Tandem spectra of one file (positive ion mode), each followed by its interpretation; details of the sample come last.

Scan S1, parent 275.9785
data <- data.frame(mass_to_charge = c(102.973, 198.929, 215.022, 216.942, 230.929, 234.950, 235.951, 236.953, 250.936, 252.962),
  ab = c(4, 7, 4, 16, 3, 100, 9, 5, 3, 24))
Likely inorganic or metal-containing ion. Retention 5.0 min.

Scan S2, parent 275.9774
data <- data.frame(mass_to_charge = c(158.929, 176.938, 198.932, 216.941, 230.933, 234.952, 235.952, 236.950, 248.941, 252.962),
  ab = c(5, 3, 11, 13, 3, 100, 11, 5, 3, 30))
Likely inorganic or metal-containing ion. Retention 5.0 min.

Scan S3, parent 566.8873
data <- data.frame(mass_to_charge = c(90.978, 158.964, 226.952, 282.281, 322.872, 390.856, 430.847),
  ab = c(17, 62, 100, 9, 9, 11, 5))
Likely inorganic or metal-containing ion. Retention 9.3 min.

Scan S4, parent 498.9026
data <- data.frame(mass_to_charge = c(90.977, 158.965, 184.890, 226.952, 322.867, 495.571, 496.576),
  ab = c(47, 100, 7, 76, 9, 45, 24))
Likely inorganic or metal-containing ion. Retention 9.8 min.

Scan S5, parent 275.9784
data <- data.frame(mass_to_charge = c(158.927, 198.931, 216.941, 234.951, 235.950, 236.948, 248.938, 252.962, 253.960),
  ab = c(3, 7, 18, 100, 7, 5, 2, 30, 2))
Likely inorganic or metal-containing ion. Retention 3.4 min.

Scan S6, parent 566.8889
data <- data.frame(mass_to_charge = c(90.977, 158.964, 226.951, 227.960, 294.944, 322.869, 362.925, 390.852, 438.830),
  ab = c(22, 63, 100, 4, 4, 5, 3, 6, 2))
Likely inorganic or metal-containing ion. Retention 9.8 min.

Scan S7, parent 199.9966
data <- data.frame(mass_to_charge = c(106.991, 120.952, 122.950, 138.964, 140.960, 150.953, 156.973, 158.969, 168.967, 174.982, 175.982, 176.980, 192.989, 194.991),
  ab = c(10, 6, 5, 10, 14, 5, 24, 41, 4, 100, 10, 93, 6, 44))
Likely inorganic or metal-containing ion. Retention 3.5 min.

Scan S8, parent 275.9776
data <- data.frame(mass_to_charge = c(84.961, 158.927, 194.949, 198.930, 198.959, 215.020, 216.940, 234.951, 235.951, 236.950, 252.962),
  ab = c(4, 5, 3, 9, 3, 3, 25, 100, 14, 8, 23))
Likely inorganic or metal-containing ion. Retention 5.0 min.

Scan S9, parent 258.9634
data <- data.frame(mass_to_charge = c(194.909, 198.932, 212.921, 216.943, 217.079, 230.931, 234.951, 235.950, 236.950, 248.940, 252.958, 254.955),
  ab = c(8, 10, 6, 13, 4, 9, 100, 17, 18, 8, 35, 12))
Likely inorganic or metal-containing ion. Retention 4.1 min.

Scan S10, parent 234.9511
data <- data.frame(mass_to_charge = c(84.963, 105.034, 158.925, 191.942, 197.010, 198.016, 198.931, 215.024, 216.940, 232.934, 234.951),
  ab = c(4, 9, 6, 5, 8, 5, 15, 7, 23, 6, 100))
Likely iron adduct ion: FeC9H7O2S+. Retention 4.0 min.

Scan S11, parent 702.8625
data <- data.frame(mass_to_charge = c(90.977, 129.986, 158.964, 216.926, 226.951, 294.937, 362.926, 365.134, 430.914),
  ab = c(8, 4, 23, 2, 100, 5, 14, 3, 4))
Likely salt cluster ion: C7H14O21P2Na9+. This scan alone may not settle the call. Retention 10.0 min.

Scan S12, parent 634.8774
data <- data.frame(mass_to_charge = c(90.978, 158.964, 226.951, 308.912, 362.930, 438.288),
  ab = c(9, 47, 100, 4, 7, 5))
Likely inorganic or metal-containing ion. Retention 9.6 min.

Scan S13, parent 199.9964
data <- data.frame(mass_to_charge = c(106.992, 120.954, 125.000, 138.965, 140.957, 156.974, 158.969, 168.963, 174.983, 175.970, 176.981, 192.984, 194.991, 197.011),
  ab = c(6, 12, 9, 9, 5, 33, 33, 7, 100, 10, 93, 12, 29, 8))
Likely inorganic or metal-containing ion. Retention 4.0 min.

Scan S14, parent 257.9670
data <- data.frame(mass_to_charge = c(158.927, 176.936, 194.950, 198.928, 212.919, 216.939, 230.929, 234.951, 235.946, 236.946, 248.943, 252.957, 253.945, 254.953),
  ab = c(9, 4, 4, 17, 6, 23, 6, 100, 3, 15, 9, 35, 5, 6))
Likely inorganic or metal-containing ion. Retention 3.8 min.

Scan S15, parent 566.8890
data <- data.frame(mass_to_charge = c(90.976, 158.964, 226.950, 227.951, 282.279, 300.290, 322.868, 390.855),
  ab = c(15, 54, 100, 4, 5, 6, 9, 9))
Likely inorganic or metal-containing ion. Retention 9.2 min.

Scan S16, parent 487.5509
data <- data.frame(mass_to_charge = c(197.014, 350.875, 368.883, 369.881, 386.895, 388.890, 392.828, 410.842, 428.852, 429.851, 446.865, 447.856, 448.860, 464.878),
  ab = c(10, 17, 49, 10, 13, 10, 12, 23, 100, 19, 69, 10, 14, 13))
Likely inorganic or metal-containing ion. Retention 3.3 min.

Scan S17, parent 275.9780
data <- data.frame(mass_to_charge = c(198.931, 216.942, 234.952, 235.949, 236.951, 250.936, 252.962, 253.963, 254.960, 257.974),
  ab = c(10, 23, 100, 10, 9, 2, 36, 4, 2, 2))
Likely inorganic or metal-containing ion. Retention 4.5 min.

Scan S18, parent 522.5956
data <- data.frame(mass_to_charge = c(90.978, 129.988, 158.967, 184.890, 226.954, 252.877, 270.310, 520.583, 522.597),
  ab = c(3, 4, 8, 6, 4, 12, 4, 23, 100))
Likely inorganic or metal-containing ion. Retention 10.2 min.

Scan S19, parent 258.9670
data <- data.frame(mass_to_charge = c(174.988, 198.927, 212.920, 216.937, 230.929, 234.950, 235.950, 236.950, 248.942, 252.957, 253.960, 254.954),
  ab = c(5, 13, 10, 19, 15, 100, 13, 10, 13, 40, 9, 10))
Likely inorganic or metal-containing ion. Retention 4.2 min.

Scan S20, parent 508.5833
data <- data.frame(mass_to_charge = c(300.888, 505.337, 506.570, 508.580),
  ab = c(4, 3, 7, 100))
Tentative composition C35H74N+. Retention 9.3 min.

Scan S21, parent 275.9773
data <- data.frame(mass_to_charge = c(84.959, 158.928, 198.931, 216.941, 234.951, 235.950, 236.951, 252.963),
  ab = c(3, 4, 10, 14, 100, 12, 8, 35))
Likely inorganic or metal-containing ion. Retention 3.9 min.

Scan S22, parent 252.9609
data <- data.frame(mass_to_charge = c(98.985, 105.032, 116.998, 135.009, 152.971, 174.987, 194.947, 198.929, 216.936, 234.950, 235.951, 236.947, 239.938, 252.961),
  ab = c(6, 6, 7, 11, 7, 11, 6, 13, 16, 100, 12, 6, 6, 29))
Likely inorganic or metal-containing ion. Retention 3.8 min.

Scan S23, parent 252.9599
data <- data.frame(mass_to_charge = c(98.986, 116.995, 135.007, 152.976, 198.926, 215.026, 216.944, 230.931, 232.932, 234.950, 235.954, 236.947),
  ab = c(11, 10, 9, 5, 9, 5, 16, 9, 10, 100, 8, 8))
Likely inorganic or metal-containing ion. Retention 3.9 min.

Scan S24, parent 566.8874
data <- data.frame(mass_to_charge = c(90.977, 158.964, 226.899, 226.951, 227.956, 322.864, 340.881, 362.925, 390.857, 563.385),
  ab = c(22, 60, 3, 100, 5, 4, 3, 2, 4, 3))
Likely inorganic or metal-containing ion. Retention 9.8 min.

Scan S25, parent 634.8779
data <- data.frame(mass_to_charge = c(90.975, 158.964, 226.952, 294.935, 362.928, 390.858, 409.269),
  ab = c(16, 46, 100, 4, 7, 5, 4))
Likely inorganic or metal-containing ion. Retention 9.7 min.

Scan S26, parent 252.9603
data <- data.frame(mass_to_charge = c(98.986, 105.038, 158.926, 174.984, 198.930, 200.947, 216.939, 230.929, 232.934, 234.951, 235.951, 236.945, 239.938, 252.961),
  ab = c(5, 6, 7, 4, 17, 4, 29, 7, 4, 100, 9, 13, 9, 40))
Likely inorganic or metal-containing ion. Retention 3.3 min.

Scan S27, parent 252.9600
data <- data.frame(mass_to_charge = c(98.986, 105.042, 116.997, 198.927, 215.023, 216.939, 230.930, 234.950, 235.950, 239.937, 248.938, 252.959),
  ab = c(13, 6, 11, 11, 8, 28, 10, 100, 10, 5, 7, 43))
Likely inorganic or metal-containing ion. Retention 3.7 min.

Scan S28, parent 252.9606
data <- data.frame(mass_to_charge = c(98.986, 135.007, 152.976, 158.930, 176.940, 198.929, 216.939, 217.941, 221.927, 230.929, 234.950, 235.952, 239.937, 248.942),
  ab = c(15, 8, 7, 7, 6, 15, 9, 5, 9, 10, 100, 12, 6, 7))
Likely inorganic or metal-containing ion. Retention 3.8 min.

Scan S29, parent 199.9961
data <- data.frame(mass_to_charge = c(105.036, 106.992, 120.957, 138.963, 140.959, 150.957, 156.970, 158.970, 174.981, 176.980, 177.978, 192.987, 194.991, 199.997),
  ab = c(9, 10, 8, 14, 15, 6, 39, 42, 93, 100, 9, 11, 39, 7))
Likely inorganic or metal-containing ion. Retention 4.6 min.

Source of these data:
Acquired on: impact
Run type: blank
Method: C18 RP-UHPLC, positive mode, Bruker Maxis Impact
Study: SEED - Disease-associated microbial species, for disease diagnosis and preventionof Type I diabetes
